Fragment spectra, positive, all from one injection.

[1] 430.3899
major (over 33%): 311.295 [C20H39O2+]
moderate (8 to 33%): 312.298; 430.389 [C25H52NO4+ (precursor)]
minor (up to 8%): 85.029 [C4H5O2+]; 313.301; 428.374
What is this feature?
Ion formula probably C25H52NO4+. Confidence 0.69. Observed at 7.4 min.
Chance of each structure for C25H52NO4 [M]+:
- 0.21 bis(2-hydroxyethyl)-methyl-(2-octadecanoyloxyethyl)azanium, CCCCCCCCCCCCCCCCCC(=O)OCC[N+](C)(CCO)CCO
- 0.79 other

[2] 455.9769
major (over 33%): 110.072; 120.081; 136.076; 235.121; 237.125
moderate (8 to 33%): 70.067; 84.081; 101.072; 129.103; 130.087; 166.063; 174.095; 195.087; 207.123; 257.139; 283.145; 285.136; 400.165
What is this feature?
Fragments with one fitting formula: 130.087 C6H12NO2+, 129.103 C6H13N2O+, 120.081 C8H10N+, 110.072 C5H8N3+, 84.081 C5H10N+. Observed at 3.2 min.

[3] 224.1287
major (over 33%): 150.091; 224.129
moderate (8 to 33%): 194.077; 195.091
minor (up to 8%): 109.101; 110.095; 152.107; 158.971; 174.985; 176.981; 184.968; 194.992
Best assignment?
Ion formula probably C12H18NO3+. The call may need more than this one scan. Observed at 3.8 min.

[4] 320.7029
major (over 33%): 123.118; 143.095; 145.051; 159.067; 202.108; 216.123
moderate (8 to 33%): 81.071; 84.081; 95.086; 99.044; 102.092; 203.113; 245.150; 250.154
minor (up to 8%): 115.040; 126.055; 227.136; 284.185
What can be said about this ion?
Fragments with one fitting formula: 102.092 C5H12NO+, 95.086 C7H11+, 84.081 C5H10N+, 81.071 C6H9+. Observed at 3.4 min.

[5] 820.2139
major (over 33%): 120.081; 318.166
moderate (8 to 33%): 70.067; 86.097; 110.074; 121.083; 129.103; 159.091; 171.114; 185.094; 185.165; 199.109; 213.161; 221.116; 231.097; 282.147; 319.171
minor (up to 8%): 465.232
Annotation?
Fragments with one fitting formula: 129.103 C6H13N2O+, 120.081 C8H10N+, 86.097 C5H12N+. Observed at 4.1 min.

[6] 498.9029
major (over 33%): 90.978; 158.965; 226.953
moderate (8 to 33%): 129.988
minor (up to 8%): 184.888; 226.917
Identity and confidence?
Reads as salt cluster ion (C7H3O10F6Na6+). Confidence 0.96. Observed at 10.4 min.

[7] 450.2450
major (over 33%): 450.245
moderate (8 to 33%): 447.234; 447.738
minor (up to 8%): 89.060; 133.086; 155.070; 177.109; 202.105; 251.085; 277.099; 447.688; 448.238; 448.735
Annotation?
Fragments with one fitting formula: 133.086 C6H13O3+, 89.060 C4H9O2+. Observed at 3.7 min.

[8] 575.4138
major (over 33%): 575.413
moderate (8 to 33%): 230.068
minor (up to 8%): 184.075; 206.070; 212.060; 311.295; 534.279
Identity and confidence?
Composition C29H60NaO9+; not identified further. This ion alone may not settle the call. Observed at 7.5 min.

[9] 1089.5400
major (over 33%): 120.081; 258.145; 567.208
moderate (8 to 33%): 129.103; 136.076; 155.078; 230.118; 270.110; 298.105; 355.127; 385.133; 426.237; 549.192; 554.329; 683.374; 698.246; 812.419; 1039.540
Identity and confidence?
Fragments with one fitting formula: 129.103 C6H13N2O+, 120.081 C8H10N+. Observed at 5.0 min.

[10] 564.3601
major (over 33%): 89.060 [C4H9O2+ from *CCOCCO]; 133.086 [C6H13O3+ from *CCOCCOCCO]; 177.112
moderate (8 to 33%): 84.082; 110.071; 159.091; 221.137; 251.118; 251.152 [C14H21NO3+•]; 547.313; 547.335 [C24H51O13+ (loss of NH3)]
What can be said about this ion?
[M+NH4]+ of C24H50O13, probably dodecaethylene glycol, OCCOCCOCCOCCOCCOCCOCCOCCOCCOCCOCCOCCO. Class: Organooxygen compounds. A better scan would help confirm this. Confidence 0.74. Observed at 3.3 min.
Chance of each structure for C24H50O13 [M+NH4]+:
- 0.74 dodecaethylene glycol, OCCOCCOCCOCCOCCOCCOCCOCCOCCOCCOCCOCCO
- 0.26 other

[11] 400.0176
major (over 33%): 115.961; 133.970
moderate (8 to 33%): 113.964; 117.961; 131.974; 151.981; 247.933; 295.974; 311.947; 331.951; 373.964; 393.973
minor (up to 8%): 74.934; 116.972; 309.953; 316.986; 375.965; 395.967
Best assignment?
Reads as inorganic or metal-containing ion. Confidence 0.80. Observed at 12.5 min.

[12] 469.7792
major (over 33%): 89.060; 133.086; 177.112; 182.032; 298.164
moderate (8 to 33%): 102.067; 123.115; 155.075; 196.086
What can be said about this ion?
Fragments with one fitting formula: 102.067 C3H8N3O+, 89.060 C4H9O2+. Observed at 3.8 min.

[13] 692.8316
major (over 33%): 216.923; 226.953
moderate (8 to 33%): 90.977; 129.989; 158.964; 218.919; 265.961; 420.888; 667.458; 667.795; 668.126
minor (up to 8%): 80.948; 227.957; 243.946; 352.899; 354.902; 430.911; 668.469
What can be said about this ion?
Reads as inorganic or metal-containing ion. Confidence 0.80. Observed at 11.3 min.

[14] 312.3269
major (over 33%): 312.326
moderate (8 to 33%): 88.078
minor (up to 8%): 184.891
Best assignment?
Composition C20H42NO+; not identified further. A better scan would help confirm this. Observed at 8.8 min.

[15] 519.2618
major (over 33%): 519.261 [C24H40N4NaO5S+ (precursor)]
moderate (8 to 33%): 307.107 [C8H20N4NaO5S+]; 363.174
minor (up to 8%): 251.047; 364.166
Best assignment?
Tentatively Cc1c(C)c(S(=O)(=O)NC(N)=NCCCC(N)C(=O)OC(C)(C)C)c(C)c2c1OC(C)(C)CC2 (C24H40N4O5S, [M+Na]+). This ion alone may not settle the call. Confidence 0.60. Observed at 7.8 min.

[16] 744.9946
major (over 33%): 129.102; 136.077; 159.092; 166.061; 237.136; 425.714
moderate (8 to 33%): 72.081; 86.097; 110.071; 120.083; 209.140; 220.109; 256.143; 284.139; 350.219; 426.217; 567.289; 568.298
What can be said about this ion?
Fragments with one fitting formula: 136.077 C8H10NO+, 110.071 C5H8N3+, 86.097 C5H12N+, 72.081 C4H10N+. Observed at 4.3 min.

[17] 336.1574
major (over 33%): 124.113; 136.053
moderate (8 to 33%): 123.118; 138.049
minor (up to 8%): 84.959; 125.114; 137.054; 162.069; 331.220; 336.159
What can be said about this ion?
Formula candidates: C14H27NO6P+ (score 0.61, explains 65%). Top candidate: [M+H]+ of C14H26NO6P. Under C14H27NO6P+: main product ions: 124.113 C8H14N+, 123.118 C9H15+. Observed at 5.5 min.

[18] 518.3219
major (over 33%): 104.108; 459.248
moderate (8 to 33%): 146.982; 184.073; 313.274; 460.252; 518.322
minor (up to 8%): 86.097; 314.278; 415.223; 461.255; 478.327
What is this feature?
Composition C24H50NNaO7P+; not identified further. Observed at 6.4 min.

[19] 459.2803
major (over 33%): 102.093; 133.087 [C6H13O3+ from *CCOCCOCCO]; 136.075; 145.050 [C6H9O4+]
What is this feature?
[M+H]+ of C20H42O11, probably decaethylene glycol, OCCOCCOCCOCCOCCOCCOCCOCCOCCOCCO. A better scan would help confirm this. Confidence 0.83. Observed at 3.1 min.
Chance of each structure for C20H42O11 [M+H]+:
- 0.83 decaethylene glycol, OCCOCCOCCOCCOCCOCCOCCOCCOCCOCCO
- 0.17 other

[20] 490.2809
major (over 33%): 410.326 [C22H45NNaO4+ (loss of SO3)]
moderate (8 to 33%): 132.103 [C6H14NO2+]; 145.101 [C11H13+]; 283.264 [C18H35O2+]; 411.330
minor (up to 8%): 318.325; 370.330; 410.239; 410.267; 419.178; 437.193; 487.322
Which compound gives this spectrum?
C22H45NNaO7S+; most likely C22H45NO7S as [M+Na]+. No structure assigned. Confidence 0.82. Observed at 6.9 min.
Chance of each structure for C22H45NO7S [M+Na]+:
- 0.20 CCCCCCCCCCCCCCCC(=O)OCCN(CCO)CCOS(=O)(=O)O (in silico)
- 0.80 other

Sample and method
Sample origin: Mus musculus
Acquired on: impact
Preparation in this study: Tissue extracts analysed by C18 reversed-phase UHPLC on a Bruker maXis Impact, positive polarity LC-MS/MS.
This injection: material: cervix; method: C18 RP-UHPLC positive maXis Impact
